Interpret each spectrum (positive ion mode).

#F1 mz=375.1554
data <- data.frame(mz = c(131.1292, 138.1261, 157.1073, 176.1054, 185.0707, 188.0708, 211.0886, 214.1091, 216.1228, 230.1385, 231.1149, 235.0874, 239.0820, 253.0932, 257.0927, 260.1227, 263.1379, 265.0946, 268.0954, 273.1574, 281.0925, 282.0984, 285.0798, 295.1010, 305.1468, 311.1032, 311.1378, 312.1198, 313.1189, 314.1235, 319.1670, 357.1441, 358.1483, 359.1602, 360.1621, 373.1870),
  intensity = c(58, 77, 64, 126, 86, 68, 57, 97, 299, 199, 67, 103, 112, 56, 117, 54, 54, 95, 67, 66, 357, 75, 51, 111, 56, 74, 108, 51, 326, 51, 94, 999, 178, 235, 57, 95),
  ion = c(NA, NA, NA, NA, "C11H9N2O+ (C8H14O5 lost)", "C11H10NO2+ (C8H13NO4 lost)", NA, NA, "C10H18NO4+ (C9H5NO2 lost)", NA, "C18H15+ (CH8N2O6 lost)", NA, "C14H11N2O2+ (C5H12O4 lost)", NA, "C14H13N2O3+ (C5H10O3 lost)", NA, "C14H19N2O3+ (C5H4O3 lost)", NA, "C16H14NO3+ (C3H9NO3 lost)", "C16H21N2O2+ (C3H2O4 lost)", "C16H13N2O3+ (C3H10O3 lost)", NA, NA, NA, NA, "C17H15N2O4+ (C2H8O2 lost)", "C18H19N2O3+ (CH2O2 + H2O lost)", NA, "C17H17N2O4+ (C2H6O2 lost)", NA, NA, "C19H21N2O5+ (H2O lost)", NA, NA, NA, NA))
Ion formula probably C19H23N2O6+. Retention 3.8 min.

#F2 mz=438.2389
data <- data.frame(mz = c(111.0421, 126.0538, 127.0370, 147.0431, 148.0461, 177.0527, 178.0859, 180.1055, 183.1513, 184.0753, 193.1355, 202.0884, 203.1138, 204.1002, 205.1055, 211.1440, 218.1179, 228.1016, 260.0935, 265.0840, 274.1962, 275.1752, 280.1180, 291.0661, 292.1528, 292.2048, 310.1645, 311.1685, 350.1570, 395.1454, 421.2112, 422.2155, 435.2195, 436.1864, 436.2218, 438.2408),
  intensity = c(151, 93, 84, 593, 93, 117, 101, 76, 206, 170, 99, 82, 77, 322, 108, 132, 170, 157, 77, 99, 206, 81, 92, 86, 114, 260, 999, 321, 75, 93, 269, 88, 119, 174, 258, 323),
  ion = c("C4H5N3O+•", "C6H8NO2+", NA, "C9H7O2+", NA, "C8H7N3O2+•", "C10H12NO2+", NA, NA, "C12H10NO+", NA, NA, NA, "C12H14NO2+", NA, "C11H19N2O2+", "C13H16NO2+", "C14H14NO2+", NA, NA, NA, "C16H23N2O2+ (C9H9NO2 lost)", NA, NA, "C16H22NO4+ (C9H10N2 lost)", "C21H26N+ (C4H6N2O4 lost)", NA, NA, NA, NA, "C25H29N2O4+ (NH3 lost)", NA, NA, NA, NA, "C25H32N3O4+ precursor"))
Ion formula probably C25H32N3O4+. Retention 3.9 min.

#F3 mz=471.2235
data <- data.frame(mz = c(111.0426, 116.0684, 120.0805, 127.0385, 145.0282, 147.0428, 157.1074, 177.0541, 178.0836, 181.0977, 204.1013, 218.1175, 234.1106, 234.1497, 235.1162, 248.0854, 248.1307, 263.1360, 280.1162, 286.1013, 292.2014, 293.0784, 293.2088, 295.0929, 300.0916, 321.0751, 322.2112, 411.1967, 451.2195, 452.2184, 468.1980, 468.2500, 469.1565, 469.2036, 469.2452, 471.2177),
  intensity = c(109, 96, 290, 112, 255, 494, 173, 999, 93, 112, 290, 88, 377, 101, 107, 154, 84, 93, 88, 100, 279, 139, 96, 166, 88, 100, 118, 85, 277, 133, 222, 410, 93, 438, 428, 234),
  ion = c("C4H5N3O+•", NA, "C8H10N+", "C6H7O3+", "C9H5O2+", "C9H7O2+", "C6H13N4O+", "C10H9O3+", NA, NA, "C12H14NO2+", "C13H16NO2+", NA, NA, NA, NA, NA, NA, "C14H18NO5+ (C10H13N3O lost)", "C11H16N3O6+ (C13H15N lost)", "C16H26N3O2+ (C8H5NO4 lost)", NA, NA, "C13H15N2O6+ (C11H16N2 lost)", NA, NA, NA, NA, NA, NA, NA, NA, NA, NA, NA, "C24H31N4O6+ precursor"))
C24H31N4O6+; most likely C24H30N4O6 as [M+H]+. No structure assigned. A better scan would help confirm this. Retention 3.9 min.

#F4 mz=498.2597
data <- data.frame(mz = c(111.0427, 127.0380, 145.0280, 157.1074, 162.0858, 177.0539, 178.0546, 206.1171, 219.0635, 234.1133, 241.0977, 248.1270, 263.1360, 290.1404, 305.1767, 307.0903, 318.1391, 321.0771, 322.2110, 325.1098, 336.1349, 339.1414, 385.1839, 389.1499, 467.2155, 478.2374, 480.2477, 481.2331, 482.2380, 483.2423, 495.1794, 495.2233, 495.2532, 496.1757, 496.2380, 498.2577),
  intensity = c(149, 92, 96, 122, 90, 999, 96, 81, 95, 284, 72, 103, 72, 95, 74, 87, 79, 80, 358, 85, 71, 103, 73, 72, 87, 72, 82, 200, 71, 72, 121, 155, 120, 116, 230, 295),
  ion = c("C4H5N3O+•", "C6H7O3+", "C9H5O2+", NA, NA, "C10H9O3+", NA, "C12H16NO2+", NA, "C16H14N2+•", "C14H13N2O2+", "C14H18NO3+", NA, NA, NA, "C14H15N2O6+ (C13H21N lost)", NA, NA, "C17H28N3O3+ (C10H8O3 lost)", NA, NA, "C15H21N3O6+•", NA, NA, "C26H31N2O6+ (CH5N lost)", NA, "C27H34N3O5+ (H2O lost)", "C27H33N2O6+ (NH3 lost)", NA, NA, NA, NA, NA, NA, NA, "C27H36N3O6+ precursor"))
Likely Di-feruloyl-spermidine, COc1cc(C=CC(=O)NCCCCNCCCNC(=O)C=Cc2ccc(O)c(OC)c2)ccc1O or a close isomer (C27H35N3O6, [M+H]+). Retention 4.0 min.
Structure candidates for C27H35N3O6 [M+H]+, most likely first: Di-feruloyl-spermidine, COc1cc(C=CC(=O)NCCCCNCCCNC(=O)C=Cc2ccc(O)c(OC)c2)ccc1O 44%; COc1cc(C=CC(=O)NCCCCN(CCCN)C(=O)C=Cc2ccc(O)c(OC)c2)ccc1O 8%; COc1cc(C=CC(=O)NCCCN(CCCCN)C(=O)C=Cc2ccc(O)c(OC)c2)ccc1O 7%; COc1cc(C=CC(=O)N(CCCCNCCCN)C(=O)C=Cc2ccc(O)c(OC)c2)ccc1O 5%; other 36%

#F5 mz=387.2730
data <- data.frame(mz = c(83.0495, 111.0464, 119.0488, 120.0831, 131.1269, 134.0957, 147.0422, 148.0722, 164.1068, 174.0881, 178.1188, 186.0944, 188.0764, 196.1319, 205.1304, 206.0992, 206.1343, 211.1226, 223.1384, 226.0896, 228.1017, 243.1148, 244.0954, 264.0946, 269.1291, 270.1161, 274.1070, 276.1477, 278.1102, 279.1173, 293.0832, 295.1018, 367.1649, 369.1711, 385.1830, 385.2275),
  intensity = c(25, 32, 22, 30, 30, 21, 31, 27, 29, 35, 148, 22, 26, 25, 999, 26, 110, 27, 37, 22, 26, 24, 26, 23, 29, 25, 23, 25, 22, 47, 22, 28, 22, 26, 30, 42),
  ion = c(NA, NA, NA, NA, NA, NA, NA, NA, NA, NA, "C9H17NNaO+", NA, NA, NA, "C10H18N2NaO+ (C10H18N2O lost)", NA, NA, NA, NA, NA, NA, NA, NA, NA, NA, NA, NA, NA, NA, NA, NA, NA, NA, NA, NA, NA))
Ion formula probably C20H36N4NaO2+. A better scan would help confirm this. Retention 4.1 min.

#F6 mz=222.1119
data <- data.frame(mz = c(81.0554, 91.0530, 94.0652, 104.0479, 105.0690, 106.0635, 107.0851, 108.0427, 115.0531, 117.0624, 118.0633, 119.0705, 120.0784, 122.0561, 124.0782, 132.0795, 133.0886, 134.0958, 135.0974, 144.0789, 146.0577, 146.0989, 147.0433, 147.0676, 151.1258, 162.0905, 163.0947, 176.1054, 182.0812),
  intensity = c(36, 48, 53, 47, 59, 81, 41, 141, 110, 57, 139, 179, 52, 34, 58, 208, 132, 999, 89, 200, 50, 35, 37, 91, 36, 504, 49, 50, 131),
  ion = c(NA, "C7H7+ (C5H9NO3 lost)", "C6H8N+ (C6H8O3 lost)", NA, "C8H9+ (C4H7NO3 lost)", NA, "C8H11+ (C4H5NO3 lost)", NA, "C9H7+ (C3H9NO3 lost)", NA, NA, "C5H11O3+ (C7H5N lost)", NA, NA, NA, "C9H10N+ (C3H6O3 lost)", NA, "C9H12N+ (C3H4O3 lost)", NA, NA, NA, NA, NA, NA, NA, "C10H12NO+ (C2H4O2 lost)", NA, NA, "C9H12NO3+ (C3H4 lost)"))
C12H16NO3+; most likely C12H15NO3 as [M+H]+. No structure assigned. Retention 4.3 min.

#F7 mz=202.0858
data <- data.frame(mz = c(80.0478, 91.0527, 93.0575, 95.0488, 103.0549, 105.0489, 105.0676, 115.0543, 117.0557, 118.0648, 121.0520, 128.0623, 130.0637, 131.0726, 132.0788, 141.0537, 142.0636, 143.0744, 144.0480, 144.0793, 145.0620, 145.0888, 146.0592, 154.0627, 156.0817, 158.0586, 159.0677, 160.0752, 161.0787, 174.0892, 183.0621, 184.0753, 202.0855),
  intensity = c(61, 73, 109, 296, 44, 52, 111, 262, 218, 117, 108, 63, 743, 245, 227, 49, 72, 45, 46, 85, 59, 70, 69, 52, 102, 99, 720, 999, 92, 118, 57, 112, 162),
  ion = c(NA, NA, "C6H7N+•", "C6H7O+ (C6H5NO lost)", NA, NA, NA, "C9H7+ (C3H5NO2 lost)", NA, "C8H8N+ (C4H4O2 lost)", "C7H7NO+•", NA, NA, "C9H9N+•", NA, NA, NA, NA, NA, NA, NA, NA, "C9H8NO+ (C3H4O lost)", NA, NA, "C10H8NO+ (C2H4O lost)", "C10H9NO+•", "C10H10NO+ (C2H2O lost)", NA, NA, NA, "C12H10NO+ (H2O lost)", "C12H12NO2+ precursor"))
C12H12NO2+; most likely C12H11NO2 as [M+H]+. No structure assigned. Retention 4.3 min.
Structure candidates for C12H11NO2 [M+H]+, most likely first: 2-(2-oxopropyl)-1H-quinolin-4-one, CC(=O)Cc1cc(=O)c2ccccc2[nH]1 12%; other 88%

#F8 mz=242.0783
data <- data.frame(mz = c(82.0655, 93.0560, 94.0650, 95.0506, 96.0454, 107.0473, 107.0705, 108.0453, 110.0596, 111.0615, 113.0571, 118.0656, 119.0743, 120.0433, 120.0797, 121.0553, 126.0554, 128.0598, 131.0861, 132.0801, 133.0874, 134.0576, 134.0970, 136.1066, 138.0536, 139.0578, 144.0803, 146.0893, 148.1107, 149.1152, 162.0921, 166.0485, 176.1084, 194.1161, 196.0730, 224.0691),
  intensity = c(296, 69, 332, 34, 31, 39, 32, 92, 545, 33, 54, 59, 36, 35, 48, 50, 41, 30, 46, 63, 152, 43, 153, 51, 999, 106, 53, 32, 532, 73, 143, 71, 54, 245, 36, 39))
Fragments with one fitting formula: 144.0803 C10H10N+, 132.0801 C9H10N+, 118.0656 C8H8N+, 94.0650 C6H8N+, 82.0655 C5H8N+. No formula scored well. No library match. Retention 4.3 min.

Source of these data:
Source given for the study: food metagenome
MS platform: maXis
Run details: food category: food_source_plant; extract: ethanol-water (19:1); method: C18 reverse phase UHPLC, ESI positive, Bruker maXis impact HD; material: Grain_mixture_only_brewing; setting: solid material, frozen
Title: GFOP - Food - Beverage - Data set 1
Keywords: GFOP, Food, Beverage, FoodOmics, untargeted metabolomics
